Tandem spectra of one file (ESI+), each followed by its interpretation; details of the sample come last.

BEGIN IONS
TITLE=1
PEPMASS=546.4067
292.237 47
291.234 100 C19H31O2+
247.210 65
209.116 41 C12H17O3+
177.114 38
165.094 67
149.099 48
133.087 50
121.067 50
89.060 56
END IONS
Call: Ion formula probably C29H56NO8+. This scan alone may not settle the call. It comes off at 7.1 min.

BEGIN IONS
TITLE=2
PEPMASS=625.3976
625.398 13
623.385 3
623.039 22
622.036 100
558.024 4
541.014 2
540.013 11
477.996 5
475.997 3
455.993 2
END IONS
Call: Composition C32H58NaO10+; not identified further. Another ion of the same compound would help confirm this. Much of the strong signal is not assigned to this ion. It comes off at 7.2 min.

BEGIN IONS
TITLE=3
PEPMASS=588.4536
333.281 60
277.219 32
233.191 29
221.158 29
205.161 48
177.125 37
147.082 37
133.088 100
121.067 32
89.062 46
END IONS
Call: Ion formula probably C32H62NO8+. This scan alone may not settle the call. It comes off at 7.6 min.

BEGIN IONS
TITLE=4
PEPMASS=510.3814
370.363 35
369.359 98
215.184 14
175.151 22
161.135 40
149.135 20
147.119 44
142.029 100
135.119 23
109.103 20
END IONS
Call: Precursor loses C2H8NO4P to 369.359. It comes off at 7.9 min.

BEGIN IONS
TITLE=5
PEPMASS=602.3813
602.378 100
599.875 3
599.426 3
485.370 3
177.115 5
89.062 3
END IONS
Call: Ion formula probably C27H56NO13+. This scan alone may not settle the call. It comes off at 8.1 min.

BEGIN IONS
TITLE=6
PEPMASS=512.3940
370.361 21
369.357 44
243.215 10
161.134 16
149.133 9 C11H17+
147.116 23 C11H15+
142.028 100
137.132 8 C10H17+
135.118 12 C10H15+
89.061 8
END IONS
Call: Ion formula probably C29H54NO6+. The call may need more than this one scan. It comes off at 8.2 min.

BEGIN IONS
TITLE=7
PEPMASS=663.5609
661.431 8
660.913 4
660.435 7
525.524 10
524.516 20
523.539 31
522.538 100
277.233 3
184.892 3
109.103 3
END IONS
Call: Reads as inorganic or metal-containing ion. It comes off at 8.7 min.

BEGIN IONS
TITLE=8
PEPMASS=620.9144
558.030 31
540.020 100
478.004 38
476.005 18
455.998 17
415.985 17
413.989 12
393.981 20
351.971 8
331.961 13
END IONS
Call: Reads as inorganic or metal-containing ion. This scan alone may not settle the call. It comes off at 8.9 min.

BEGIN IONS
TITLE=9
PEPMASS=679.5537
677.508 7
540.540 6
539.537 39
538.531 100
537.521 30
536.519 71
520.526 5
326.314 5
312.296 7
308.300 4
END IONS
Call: Reads as inorganic or metal-containing ion. It comes off at 9.3 min.

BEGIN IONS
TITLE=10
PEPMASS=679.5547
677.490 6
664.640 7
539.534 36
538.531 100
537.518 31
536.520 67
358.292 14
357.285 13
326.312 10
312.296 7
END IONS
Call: Reads as inorganic or metal-containing ion. It comes off at 9.4 min.

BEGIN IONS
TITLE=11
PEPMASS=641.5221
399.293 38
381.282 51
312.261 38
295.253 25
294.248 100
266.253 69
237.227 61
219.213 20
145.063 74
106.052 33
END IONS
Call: Unassigned. It comes off at 9.8 min.

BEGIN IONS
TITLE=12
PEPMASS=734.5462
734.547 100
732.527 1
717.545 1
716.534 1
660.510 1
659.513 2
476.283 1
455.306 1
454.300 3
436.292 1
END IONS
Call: Precursor loses H2O to 716.534, C2H5NO2 to 659.513. It comes off at 9.8 min.

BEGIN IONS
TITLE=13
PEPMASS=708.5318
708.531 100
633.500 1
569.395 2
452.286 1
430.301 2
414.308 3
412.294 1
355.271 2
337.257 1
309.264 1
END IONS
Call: Precursor loses C2H5NO2 to 633.500. It comes off at 9.9 min.

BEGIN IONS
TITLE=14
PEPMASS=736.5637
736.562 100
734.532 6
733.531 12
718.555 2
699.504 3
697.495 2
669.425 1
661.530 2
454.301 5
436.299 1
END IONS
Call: Precursor loses H2O to 718.555, C2H5NO2 to 661.530. It comes off at 10.2 min.

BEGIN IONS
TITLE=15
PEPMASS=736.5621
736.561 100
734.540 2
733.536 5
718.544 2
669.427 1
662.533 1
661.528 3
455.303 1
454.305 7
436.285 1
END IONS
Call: Precursor loses H2O to 718.544, C2H5NO2 to 661.528. It comes off at 10.3 min.

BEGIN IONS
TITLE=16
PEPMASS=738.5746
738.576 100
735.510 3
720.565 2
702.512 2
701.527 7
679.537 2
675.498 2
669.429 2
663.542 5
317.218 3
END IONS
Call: Precursor loses H2O to 720.565, C2H5NO2 to 663.542. It comes off at 10.8 min.

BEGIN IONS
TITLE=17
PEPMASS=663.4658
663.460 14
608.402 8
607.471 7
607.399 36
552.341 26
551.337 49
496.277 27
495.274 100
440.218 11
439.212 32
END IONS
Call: Precursor loses C4H8 to 607.399. Candidate ion formulas, none certain: C42H63O6+ (79% of fragment height). It comes off at 10.9 min.

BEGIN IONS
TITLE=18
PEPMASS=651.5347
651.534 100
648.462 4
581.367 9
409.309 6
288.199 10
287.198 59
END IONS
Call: Candidate ion formulas, none certain: C36H76O7P+ (73% of fragment height). It comes off at 11.7 min.

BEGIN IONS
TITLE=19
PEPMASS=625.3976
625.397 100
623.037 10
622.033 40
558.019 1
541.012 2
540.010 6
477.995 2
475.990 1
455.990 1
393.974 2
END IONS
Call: Ion formula probably C32H58NaO10+. Another ion of the same compound would help confirm this. It comes off at 11.8 min.

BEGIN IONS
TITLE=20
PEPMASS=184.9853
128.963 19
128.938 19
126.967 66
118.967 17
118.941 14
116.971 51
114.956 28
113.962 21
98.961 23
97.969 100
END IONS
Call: Reads as inorganic or metal-containing ion. It comes off at 12.3 min.

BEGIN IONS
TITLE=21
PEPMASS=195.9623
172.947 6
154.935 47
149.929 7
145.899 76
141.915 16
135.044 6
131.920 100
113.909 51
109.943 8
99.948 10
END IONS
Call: Reads as inorganic or metal-containing ion. It comes off at 12.3 min.

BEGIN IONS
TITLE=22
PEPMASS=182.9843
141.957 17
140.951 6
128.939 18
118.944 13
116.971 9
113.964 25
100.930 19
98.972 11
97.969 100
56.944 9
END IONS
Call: Reads as inorganic or metal-containing ion. It comes off at 12.4 min.

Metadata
Sample origin: Homo sapiens
Acquired on: maXis
Study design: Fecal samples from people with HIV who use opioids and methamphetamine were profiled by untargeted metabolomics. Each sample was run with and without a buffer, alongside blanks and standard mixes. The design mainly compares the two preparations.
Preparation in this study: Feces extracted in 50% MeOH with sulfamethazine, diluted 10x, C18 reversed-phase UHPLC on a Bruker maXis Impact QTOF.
Treatment: with buffer
Extract: 50% methanol
Method: C18 RP-UHPLC, Bruker maXis Impact
Material: feces
Clinical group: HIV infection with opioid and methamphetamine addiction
Dataset: SEED - HNRC MIBI HIV fecal samples 04042019
Keywords: CMI, SEED, HIV, fecal, Human
MassIVE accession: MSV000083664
